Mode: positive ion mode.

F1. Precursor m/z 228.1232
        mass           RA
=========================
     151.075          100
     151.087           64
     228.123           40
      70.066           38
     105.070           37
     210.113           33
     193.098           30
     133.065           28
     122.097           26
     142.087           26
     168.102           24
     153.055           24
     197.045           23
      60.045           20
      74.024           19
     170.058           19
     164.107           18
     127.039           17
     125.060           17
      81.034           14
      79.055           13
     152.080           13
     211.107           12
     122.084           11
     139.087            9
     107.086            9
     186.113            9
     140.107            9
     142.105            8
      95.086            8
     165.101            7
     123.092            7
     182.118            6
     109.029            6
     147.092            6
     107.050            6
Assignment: Likely formula C11H17NO4 ([M+H]+, ion C11H18NO4+). Estimated probability 0.89. Retention time: 1.7 min.
Peaks:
- 60.045: C2H6NO+
- 70.066: C4H8N+
- 74.024: C2H4NO2+
- 79.055: C6H7+
- 81.034: C5H5O+
- 95.086: C7H11+
- 105.070: C8H9+
- 107.050: C7H7O+
- 107.086: C8H11+
- 109.029: C6H5O2+
- 122.097: C8H12N+
- 125.060: C7H9O2+
- 127.039: C6H7O3+
- 133.065: C9H9O+ (C2H9NO3 lost)
- 140.107: C8H14NO+ (C3H4O3 lost)
- 142.087: C7H12NO2+ (C4H6O2 lost)
- 151.075: C9H11O2+ (C2H7NO2 lost)
- 153.055: C8H9O3+ (C3H9NO lost)
- 164.107: C10H14NO+ (CH2O2 + H2O lost)
- 168.102: C9H14NO2+ (C2H4O2 lost)
- 170.058: C8H10O4+•
- 182.118: C10H16NO2+ (CH2O2 lost)
- 186.113: C9H16NO3+ (C2H2O lost)
- 210.113: C11H16NO3+ (H2O lost)
- 228.123: C11H18NO4+ precursor

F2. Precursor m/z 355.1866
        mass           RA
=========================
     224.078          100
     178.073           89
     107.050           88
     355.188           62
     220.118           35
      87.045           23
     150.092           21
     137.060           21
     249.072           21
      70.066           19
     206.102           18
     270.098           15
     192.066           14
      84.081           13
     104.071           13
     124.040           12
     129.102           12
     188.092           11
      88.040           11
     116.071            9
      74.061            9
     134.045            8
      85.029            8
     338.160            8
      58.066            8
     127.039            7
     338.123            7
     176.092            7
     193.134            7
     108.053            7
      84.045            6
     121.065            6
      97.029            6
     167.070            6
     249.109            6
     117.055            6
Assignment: Fragments with one fitting formula: 150.092 C9H12NO+, 129.102 C6H13N2O+, 127.039 C6H7O3+, 124.040 C6H6NO2+, 121.065 C8H9O+, 117.055 C5H9O3+, 116.071 C5H10NO2+, 107.050 C7H7O+, 104.071 C4H10NO2+, 97.029 C5H5O2+, 88.040 C3H6NO2+, 87.045 C4H7O2+, 85.029 C4H5O2+, 84.081 C5H10N+, 84.045 C4H6NO+, 74.061 C3H8NO+, 70.066 C4H8N+. Often a marker: 70.066 (proline immonium); isomers are possible. Retention time: 1.7 min.

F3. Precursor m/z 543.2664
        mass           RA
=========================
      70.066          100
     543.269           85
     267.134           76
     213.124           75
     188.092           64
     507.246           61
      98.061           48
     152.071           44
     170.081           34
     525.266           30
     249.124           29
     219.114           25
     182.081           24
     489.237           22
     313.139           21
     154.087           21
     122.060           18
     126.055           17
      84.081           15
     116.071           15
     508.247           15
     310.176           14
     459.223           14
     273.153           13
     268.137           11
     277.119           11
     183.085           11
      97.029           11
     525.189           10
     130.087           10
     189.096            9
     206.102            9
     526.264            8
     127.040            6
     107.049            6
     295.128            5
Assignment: Losses from the precursor: 2 H2O to 507.246. Fragments with one fitting formula: 170.081 C8H12NO3+, 154.087 C8H12NO2+, 152.071 C8H10NO2+, 130.087 C6H12NO2+, 127.040 C6H7O3+, 126.055 C6H8NO2+, 122.060 C7H8NO+, 116.071 C5H10NO2+, 107.049 C7H7O+, 98.061 C5H8NO+, 97.029 C5H5O2+, 84.081 C5H10N+, 70.066 C4H8N+. Often a marker: 84.081 (lysine or pipecolate immonium), 70.066 (proline immonium); isomers are possible. Retention time: 1.7 min.

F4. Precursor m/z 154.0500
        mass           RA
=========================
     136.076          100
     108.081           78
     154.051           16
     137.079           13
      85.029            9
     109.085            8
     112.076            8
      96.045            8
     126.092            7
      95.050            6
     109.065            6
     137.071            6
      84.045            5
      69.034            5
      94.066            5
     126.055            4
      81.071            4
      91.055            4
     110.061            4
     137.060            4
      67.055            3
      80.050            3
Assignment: Tentative composition C7H8NO3+. Retention time: 1.7 min.

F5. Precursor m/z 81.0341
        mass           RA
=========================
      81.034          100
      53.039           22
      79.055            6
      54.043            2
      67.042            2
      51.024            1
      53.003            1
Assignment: Tentative composition C5H5O+. Estimated probability 0.75. Retention time: 1.7 min.
Peaks:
- 51.024: C4H3+ (CH2O lost)
- 53.003: C3HO+ (C2H4 lost)
- 53.039: C4H5+ (CO lost)
- 81.034: C5H5O+ precursor

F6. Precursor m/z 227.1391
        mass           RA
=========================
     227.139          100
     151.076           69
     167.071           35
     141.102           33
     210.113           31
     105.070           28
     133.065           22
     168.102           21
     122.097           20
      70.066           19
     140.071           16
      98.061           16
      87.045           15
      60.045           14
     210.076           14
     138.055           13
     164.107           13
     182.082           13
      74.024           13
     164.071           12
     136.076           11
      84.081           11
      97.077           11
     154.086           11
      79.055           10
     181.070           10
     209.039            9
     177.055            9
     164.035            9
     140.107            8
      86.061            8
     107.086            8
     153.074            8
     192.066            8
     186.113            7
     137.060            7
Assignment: Likely formula C11H15NO3 ([M+NH4]+, ion C11H19N2O3+). Estimated probability 0.83. Retention time: 1.7 min.
Peaks:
- 60.045: C2H6NO+
- 70.066: C4H8N+
- 74.024: C2H4NO2+
- 79.055: C6H7+
- 84.081: C5H10N+
- 86.061: C4H8NO+
- 87.045: C4H7O2+
- 97.077: C5H9N2+
- 98.061: C5H8NO+
- 105.070: C8H9+
- 107.086: C8H11+
- 122.097: C8H12N+
- 133.065: C9H9O+ (C2H10N2O2 lost)
- 136.076: C8H10NO+ (C3H9NO2 lost)
- 137.060: C8H9O2+ (C3H10N2O lost)
- 138.055: C7H8NO2+ (C4H11NO lost)
- 140.071: C7H10NO2+ (C4H9NO lost)
- 140.107: C8H14NO+ (C3H5NO2 lost)
- 141.102: C7H13N2O+ (C4H6O2 lost)
- 151.076: C9H11O2+ (C2H8N2O lost)
- 154.086: C8H12NO2+ (C3H7NO lost)
- 164.071: C9H10NO2+ (C2H9NO lost)
- 164.107: C10H14NO+ (CH5NO2 lost)
- 167.071: C9H11O3+ (C2H8N2 lost)
- 168.102: C9H14NO2+ (C2H5NO lost)
- 182.082: C9H12NO3+ (C2H7N lost)
- 186.113: C9H16NO3+ (C2H3N lost)
- 210.113: C11H16NO3+ (NH3 lost)
- 227.139: C11H19N2O3+ precursor
Structure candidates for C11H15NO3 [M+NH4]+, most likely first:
- 2-acetamido-3-cyclohexa-1,4-dien-1-ylpropanoic acid, CC(=O)NC(CC1=CCC=CC1)C(=O)O 32%
- other 68%

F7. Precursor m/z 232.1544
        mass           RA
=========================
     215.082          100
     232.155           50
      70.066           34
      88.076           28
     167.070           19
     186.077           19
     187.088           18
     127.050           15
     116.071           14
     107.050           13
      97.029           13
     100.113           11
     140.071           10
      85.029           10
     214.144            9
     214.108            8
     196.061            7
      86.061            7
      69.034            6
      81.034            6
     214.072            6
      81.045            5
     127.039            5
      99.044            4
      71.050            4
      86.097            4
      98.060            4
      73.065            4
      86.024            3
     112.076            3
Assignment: Tentative composition C11H22NO4+. Some main peaks are unassigned, so the spectrum may be mixed. Retention time: 1.7 min.

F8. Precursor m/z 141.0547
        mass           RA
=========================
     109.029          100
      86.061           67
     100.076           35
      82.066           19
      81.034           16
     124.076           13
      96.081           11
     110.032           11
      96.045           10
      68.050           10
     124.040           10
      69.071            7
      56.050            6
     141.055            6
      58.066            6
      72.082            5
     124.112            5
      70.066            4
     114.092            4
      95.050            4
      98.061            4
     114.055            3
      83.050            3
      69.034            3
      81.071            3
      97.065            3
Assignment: Likely formula C7H8O3 ([M+H]+, ion C7H9O3+). Some main peaks are unassigned, so the spectrum may be mixed. Retention time: 1.7 min.

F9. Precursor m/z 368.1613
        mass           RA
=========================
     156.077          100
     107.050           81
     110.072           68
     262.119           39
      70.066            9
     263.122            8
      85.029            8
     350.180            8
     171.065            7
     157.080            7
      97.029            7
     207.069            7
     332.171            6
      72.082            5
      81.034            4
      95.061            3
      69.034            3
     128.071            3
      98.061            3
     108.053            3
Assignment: Fragments with one fitting formula: 156.077 C6H10N3O2+, 110.072 C5H8N3+, 107.050 C7H7O+, 97.029 C5H5O2+, 85.029 C4H5O2+, 70.066 C4H8N+. Often a marker: 110.072 (histidine immonium); isomers are possible. Tentative formulas, best first: C20H22N3O4+ (score 0.14, explains 67%). Retention time: 1.7 min.

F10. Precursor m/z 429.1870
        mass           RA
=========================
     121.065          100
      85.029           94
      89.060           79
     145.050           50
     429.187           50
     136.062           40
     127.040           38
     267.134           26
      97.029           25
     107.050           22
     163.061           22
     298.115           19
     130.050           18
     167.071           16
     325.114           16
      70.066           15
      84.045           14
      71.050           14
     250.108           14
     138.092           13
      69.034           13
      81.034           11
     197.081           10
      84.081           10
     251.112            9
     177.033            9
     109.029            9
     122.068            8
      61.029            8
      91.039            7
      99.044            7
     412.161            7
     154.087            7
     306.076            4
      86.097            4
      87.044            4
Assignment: Likely formula C19H28N2O9 ([M+H]+, ion C19H29N2O9+). A better scan would help confirm this. Estimated probability 0.90. Retention time: 1.7 min.
Peaks:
- 61.029: C2H5O2+
- 69.034: C4H5O+
- 70.066: C4H8N+
- 71.050: C4H7O+
- 81.034: C5H5O+
- 84.045: C4H6NO+
- 84.081: C5H10N+
- 85.029: C4H5O2+
- 89.060: C4H9O2+
- 91.039: C3H7O3+
- 97.029: C5H5O2+
- 99.044: C5H7O2+
- 107.050: C7H7O+
- 109.029: C6H5O2+
- 121.065: C8H9O+
- 127.040: C6H7O3+
- 130.050: C5H8NO3+
- 138.092: C8H12NO+
- 145.050: C6H9O4+
- 154.087: C8H12NO2+
- 163.061: C6H11O5+
- 167.071: C9H11O3+
- 197.081: C10H13O4+
- 250.108: C13H16NO4+
- 298.115: C10H20NO9+
- 412.161: C19H26NO9+ (NH3 lost)
- 429.187: C19H29N2O9+ precursor

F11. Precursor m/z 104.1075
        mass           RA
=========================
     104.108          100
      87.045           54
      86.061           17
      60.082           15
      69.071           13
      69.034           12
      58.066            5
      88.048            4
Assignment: Ion formula C5H14NO+; adduct and structure open. Retention time: 1.7 min.

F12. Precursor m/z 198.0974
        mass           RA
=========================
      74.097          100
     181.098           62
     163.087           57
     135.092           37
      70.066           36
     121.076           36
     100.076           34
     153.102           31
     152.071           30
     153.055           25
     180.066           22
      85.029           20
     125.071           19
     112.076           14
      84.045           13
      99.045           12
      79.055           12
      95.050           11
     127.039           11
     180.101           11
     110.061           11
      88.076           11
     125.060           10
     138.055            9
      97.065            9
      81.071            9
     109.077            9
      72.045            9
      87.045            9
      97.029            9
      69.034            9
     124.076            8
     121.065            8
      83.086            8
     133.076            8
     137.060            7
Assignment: Tentative composition C6H16NO6+. Retention time: 1.7 min.

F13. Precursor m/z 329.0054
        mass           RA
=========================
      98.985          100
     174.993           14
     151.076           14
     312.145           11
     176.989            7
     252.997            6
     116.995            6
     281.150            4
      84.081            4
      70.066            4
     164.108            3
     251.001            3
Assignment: Tentative composition C9H19Cl3O4P+. The selected precursor is its M+2 isotope peak. Retention time: 1.7 min.

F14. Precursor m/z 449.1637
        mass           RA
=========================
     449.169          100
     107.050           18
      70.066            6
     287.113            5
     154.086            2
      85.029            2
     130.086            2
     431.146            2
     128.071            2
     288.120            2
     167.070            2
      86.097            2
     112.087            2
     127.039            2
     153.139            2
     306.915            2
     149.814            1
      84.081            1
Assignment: Losses from the precursor: C6H10O5 to 287.113. Fragments with one fitting formula: 130.086 C6H12NO2+, 128.071 C6H10NO2+, 112.087 C5H10N3+, 107.050 C7H7O+, 86.097 C5H12N+, 85.029 C4H5O2+, 84.081 C5H10N+, 70.066 C4H8N+. Often a marker: 70.066 (proline immonium); isomers are possible. Retention time: 1.8 min.

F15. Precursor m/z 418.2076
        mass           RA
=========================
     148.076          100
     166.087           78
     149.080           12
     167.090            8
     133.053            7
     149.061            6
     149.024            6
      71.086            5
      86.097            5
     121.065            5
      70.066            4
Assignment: Tentative composition C19H32NO9+. Estimated probability 0.81. Retention time: 1.8 min.
Peaks:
- 71.086: C5H11+
- 86.097: C5H12N+
- 121.065: C8H9O+
- 148.076: C9H10NO+
- 149.024: C8H5O3+
- 149.061: C9H9O2+
- 166.087: C9H12NO2+

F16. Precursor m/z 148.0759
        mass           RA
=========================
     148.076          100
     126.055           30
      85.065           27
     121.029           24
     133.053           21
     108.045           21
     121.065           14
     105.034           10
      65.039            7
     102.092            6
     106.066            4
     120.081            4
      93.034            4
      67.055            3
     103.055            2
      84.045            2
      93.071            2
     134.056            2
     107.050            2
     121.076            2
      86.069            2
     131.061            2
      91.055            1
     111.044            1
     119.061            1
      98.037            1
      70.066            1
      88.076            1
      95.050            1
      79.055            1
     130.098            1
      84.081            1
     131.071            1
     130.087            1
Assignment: Ion formula C9H10NO+; adduct and structure open. Estimated probability 0.97. Retention time: 1.8 min.
Peaks:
- 65.039: C5H5+ (C4H5NO lost)
- 67.055: C5H7+ (C4H3NO lost)
- 84.045: C4H6NO+ (C5H4 lost)
- 91.055: C7H7+ (C2H3NO lost)
- 93.034: C6H5O+ (C3H5N lost)
- 93.071: C7H9+ (C2HNO lost)
- 103.055: C8H7+ (CH3NO lost)
- 105.034: C7H5O+ (C2H5N lost)
- 106.066: C7H8N+ (C2H2O lost)
- 107.050: C7H7O+ (C2H3N lost)
- 108.045: C6H6NO+ (C3H4 lost)
- 120.081: C8H10N+ (CO lost)
- 121.065: C8H9O+ (HCN lost)
- 133.053: C8H7NO+•
- 148.076: C9H10NO+ precursor

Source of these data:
Sample origin: Cyrtopodium glutiniferum
Acquired on: Q Exactive Plus
Preparation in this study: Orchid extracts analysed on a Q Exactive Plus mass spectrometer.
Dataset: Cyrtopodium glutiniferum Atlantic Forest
